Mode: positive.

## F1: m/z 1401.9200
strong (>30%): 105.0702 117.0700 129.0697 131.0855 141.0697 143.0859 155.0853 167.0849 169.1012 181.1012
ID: Small ions: 169.1012 C13H13+, 155.0853 C12H11+, 143.0859 C11H11+, 141.0697 C11H9+, 131.0855 C10H11+, 129.0697 C10H9+, 117.0700 C9H9+, 105.0702 C8H9+. Observed at 460 s.

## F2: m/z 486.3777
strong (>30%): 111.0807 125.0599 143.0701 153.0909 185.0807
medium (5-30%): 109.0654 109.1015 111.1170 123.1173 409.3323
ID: Small ions: 143.0701 C7H11O3+, 125.0599 C7H9O2+, 123.1173 C9H15+, 111.1170 C8H15+, 111.0807 C7H11O+, 109.1015 C8H13+, 109.0654 C7H9O+. Observed at 473 s.

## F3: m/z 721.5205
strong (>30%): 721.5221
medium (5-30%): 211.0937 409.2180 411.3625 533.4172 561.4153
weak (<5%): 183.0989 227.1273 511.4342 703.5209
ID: Unassigned. Observed at 498 s.

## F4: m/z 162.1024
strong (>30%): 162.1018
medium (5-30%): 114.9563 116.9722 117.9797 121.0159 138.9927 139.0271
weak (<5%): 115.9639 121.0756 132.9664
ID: Small ions: 121.0756 C7H9N2+. Observed at 692 s.

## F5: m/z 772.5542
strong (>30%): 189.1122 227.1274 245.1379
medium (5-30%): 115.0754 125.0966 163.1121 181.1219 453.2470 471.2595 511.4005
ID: Small ions: 163.1121 C11H15O+, 125.0966 C8H13O+, 115.0754 C6H11O2+. Observed at 472 s.

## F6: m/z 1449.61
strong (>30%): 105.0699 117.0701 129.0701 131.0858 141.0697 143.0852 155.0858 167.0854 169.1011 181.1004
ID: Small ions: 169.1011 C13H13+, 155.0858 C12H11+, 143.0852 C11H11+, 141.0697 C11H9+, 131.0858 C10H11+, 129.0701 C10H9+, 117.0701 C9H9+, 105.0699 C8H9+. Observed at 469 s.

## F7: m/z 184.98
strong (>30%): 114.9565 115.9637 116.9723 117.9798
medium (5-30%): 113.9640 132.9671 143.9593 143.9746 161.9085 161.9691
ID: Likely inorganic or metal-containing ion. Observed at 707 s.

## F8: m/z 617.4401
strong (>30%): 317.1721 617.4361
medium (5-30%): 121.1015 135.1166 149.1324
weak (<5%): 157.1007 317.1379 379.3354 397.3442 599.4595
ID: Small ions: 157.1007 C12H13+, 149.1324 C11H17+, 135.1166 C10H15+, 121.1015 C9H13+. Observed at 425 s.

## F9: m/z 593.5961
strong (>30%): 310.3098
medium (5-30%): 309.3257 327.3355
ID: Unassigned. Observed at 580 s.

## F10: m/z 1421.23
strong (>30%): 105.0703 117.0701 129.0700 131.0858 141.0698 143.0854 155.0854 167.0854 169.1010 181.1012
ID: Small ions: 169.1010 C13H13+, 155.0854 C12H11+, 143.0854 C11H11+, 141.0698 C11H9+, 131.0858 C10H11+, 129.0700 C10H9+, 117.0701 C9H9+, 105.0703 C8H9+. Observed at 461 s.

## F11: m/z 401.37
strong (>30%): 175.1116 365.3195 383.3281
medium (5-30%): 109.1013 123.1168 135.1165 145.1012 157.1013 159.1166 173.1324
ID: Small ions: 173.1324 C13H17+, 159.1166 C12H15+, 157.1013 C12H13+, 145.1012 C11H13+, 135.1165 C10H15+, 123.1168 C9H15+, 109.1013 C8H13+. Observed at 444 s.

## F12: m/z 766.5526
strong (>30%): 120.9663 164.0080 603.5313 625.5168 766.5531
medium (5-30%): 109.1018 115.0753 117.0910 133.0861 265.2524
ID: Small ions: 133.0861 C6H13O3+, 117.0910 C6H13O2+, 115.0753 C6H11O2+, 109.1018 C8H13+. Observed at 475 s.

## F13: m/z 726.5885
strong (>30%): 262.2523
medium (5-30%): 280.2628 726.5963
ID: Not annotated. Observed at 505 s.

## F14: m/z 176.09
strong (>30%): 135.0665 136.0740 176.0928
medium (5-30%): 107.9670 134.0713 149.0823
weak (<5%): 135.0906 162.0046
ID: No confident match or formula. Observed at 588 s.

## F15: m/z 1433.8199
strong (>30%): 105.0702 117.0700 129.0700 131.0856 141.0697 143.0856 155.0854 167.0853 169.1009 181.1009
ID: Small ions: 169.1009 C13H13+, 155.0854 C12H11+, 143.0856 C11H11+, 141.0697 C11H9+, 131.0856 C10H11+, 129.0700 C10H9+, 117.0700 C9H9+, 105.0702 C8H9+. Observed at 458 s.

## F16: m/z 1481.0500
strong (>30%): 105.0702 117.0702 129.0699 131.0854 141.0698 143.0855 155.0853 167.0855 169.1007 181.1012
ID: Small ions: 169.1007 C13H13+, 155.0853 C12H11+, 143.0855 C11H11+, 141.0698 C11H9+, 131.0854 C10H11+, 129.0699 C10H9+, 117.0702 C9H9+, 105.0702 C8H9+. Observed at 468 s.

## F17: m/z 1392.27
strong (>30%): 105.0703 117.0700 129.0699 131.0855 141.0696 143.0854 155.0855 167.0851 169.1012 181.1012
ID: Small ions: 169.1012 C13H13+, 155.0855 C12H11+, 143.0854 C11H11+, 141.0696 C11H9+, 131.0855 C10H11+, 129.0699 C10H9+, 117.0700 C9H9+, 105.0703 C8H9+. Observed at 467 s.

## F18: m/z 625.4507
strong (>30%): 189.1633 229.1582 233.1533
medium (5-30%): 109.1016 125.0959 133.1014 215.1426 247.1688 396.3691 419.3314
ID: Small ions: 133.1014 C10H13+, 125.0959 C8H13O+, 109.1016 C8H13+. Observed at 428 s.

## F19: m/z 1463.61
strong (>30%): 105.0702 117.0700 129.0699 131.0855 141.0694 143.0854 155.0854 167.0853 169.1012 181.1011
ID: Small ions: 169.1012 C13H13+, 155.0854 C12H11+, 143.0854 C11H11+, 141.0694 C11H9+, 131.0855 C10H11+, 129.0699 C10H9+, 117.0700 C9H9+, 105.0702 C8H9+. Observed at 460 s.

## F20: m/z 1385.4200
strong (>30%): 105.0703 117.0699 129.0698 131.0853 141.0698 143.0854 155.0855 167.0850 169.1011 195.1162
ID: Small ions: 169.1011 C13H13+, 155.0855 C12H11+, 143.0854 C11H11+, 141.0698 C11H9+, 131.0853 C10H11+, 129.0698 C10H9+, 117.0699 C9H9+, 105.0703 C8H9+. Observed at 468 s.

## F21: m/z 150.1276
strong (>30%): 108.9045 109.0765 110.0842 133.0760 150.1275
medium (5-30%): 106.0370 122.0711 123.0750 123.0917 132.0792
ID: Unassigned. Observed at 544 s.

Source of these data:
MS platform: qExactive
Run type: blank
Method: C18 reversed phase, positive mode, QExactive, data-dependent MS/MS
Data set: Fermentation Festival Samples GNPS
